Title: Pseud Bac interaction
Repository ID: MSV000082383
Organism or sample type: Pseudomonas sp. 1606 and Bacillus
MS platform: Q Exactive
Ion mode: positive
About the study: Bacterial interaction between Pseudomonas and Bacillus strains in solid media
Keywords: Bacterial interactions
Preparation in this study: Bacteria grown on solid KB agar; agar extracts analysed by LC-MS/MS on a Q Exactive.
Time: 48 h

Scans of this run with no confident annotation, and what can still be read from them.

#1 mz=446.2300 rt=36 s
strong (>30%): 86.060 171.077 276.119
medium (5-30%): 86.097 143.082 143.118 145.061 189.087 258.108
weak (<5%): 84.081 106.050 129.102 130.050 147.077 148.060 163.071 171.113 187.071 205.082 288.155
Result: Low-mass fragments fit 171.077 C7H11N2O3+, 145.061 C5H9N2O3+, 143.118 C7H15N2O+, 143.082 C6H11N2O2+, 86.097 C5H12N+, 86.060 C4H8NO+. Formula: undetermined. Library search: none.

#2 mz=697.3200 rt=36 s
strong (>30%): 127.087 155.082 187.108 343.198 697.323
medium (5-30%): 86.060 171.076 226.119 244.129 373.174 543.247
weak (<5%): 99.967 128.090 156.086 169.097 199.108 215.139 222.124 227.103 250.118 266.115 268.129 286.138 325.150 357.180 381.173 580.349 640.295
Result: Low-mass fragments fit 171.076 C7H11N2O3+, 155.082 C7H11N2O2+, 127.087 C6H11N2O+, 86.060 C4H8NO+. Formula: undetermined. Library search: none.

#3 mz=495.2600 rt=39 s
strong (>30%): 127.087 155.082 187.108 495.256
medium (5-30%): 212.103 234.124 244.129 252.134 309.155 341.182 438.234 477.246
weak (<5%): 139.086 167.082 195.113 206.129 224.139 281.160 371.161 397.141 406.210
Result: Low-mass fragments fit 155.082 C7H11N2O2+, 127.087 C6H11N2O+. Ranked ion formulas (unconfirmed): C27H35N4O5+, score 0.43. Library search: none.

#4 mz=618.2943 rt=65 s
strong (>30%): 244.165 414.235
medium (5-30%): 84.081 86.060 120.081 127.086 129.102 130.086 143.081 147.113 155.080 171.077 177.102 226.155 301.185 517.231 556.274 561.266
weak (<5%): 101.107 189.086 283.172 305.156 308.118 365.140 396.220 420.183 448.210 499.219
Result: Low-mass fragments fit 171.077 C7H11N2O3+, 147.113 C6H15N2O2+, 129.102 C6H13N2O+, 120.081 C8H10N+, 86.060 C4H8NO+, 84.081 C5H10N+. Commonly read as 120.081 (phenylalanine immonium), 84.081 (lysine or pipecolate immonium), though other structures fit. Formula: undetermined. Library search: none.

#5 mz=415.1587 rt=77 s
strong (>30%): 302.134 [C12H20N3O6+] 415.159 [C18H24N4NaO6+ (precursor)]
medium (5-30%): 86.097 [C5H12N+] 127.087 [C6H11N2O+] 155.082 [C7H11N2O2+] 183.149 [C10H19N2O+] 205.082 [C7H13N2O5+] 211.144 [C11H19N2O2+] 245.091 [C11H14N2NaO3+] 358.138 [C16H21N3NaO5+ (loss of C2H3NO)]
weak (<5%): 86.060 [C4H8NO+] 98.060 148.060 [C5H10NO4+] 154.047 [C5H9NNaO3+] 156.086 171.077 [C7H11N2O3+] 173.093 [C7H13N2O3+] 187.071 211.069 [C7H12N2NaO4+] 215.140 227.080 244.129 [C10H18N3O4+] 245.132 268.164 284.125 322.116 340.127 392.112
Result: C18H24N4NaO6+; most likely C18H24N4O6 as [M+Na]+. No structure assigned. Likely class: Carboxylic acids and derivatives. Another ion of the same compound would help confirm this.

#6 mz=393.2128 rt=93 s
strong (>30%): 294.142 [C12H21N3NaO4+ (loss of C5H9NO)] 393.211 [C17H30N4NaO5+ (precursor)]
medium (5-30%): 120.081 [C8H10N+] 197.090 [C7H14N2NaO3+]
weak (<5%): 86.060 132.066 [C5H10NO3+] 138.053 189.087 195.074
Result: C17H30N4NaO5+; most likely C17H30N4O5 as [M+Na]+. No structure assigned.
Ranked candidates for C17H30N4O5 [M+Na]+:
CC(C)C(N)C(=O)NCC(=O)N1CCCC1C(=O)NC(C(=O)O)C(C)C (in silico) (17%)
not listed (83%)

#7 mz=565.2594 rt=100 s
strong (>30%): 120.081 [C8H10N+] 189.087 [C7H13N2O4+] 565.260 [C23H38N6NaO9+ (precursor)]
medium (5-30%): 86.060 [C4H8NO+] 127.087 [C6H11N2O+] 145.098 [C6H13N2O2+] 155.082 [C7H11N2O2+] 173.092 [C7H13N2O3+] 177.102 [C10H13N2O+] 212.103 [C9H14N3O3+] 230.116 [C12H17NNaO2+] 331.179 339.127 349.187 377.183 379.196 406.205 452.213
weak (<5%): 100.076 129.103 [C6H13N2O+] 167.082 244.130 275.141 278.150 286.109 293.124 478.164 519.229
Result: C23H38N6NaO9+; most likely C23H38N6O9 as [M+Na]+. No structure assigned. Another ion of the same compound would help confirm this.

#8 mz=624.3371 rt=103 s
strong (>30%): 187.108 [C8H15N2O3+] 357.177 [C15H25N4O6+] 454.230 [C20H32N5O7+]
medium (5-30%): 86.059 86.095 127.087 [C6H11N2O+] 155.082 [C7H11N2O2+] 171.076 [C7H11N2O3+] 211.108 [C10H15N2O3+] 244.129 [C10H18N3O4+] 268.128 325.151 438.236 511.251 [C22H35N6O8+] 624.336 [C28H46N7O9+ (precursor)]
weak (<5%): 114.054 142.050 [C6H8NO3+] 143.080 171.113 183.075 183.111 215.138 266.112 267.115 268.163 381.213 410.240 421.190
Result: C28H46N7O9+; most likely C28H45N7O9 as [M+H]+. No structure assigned.
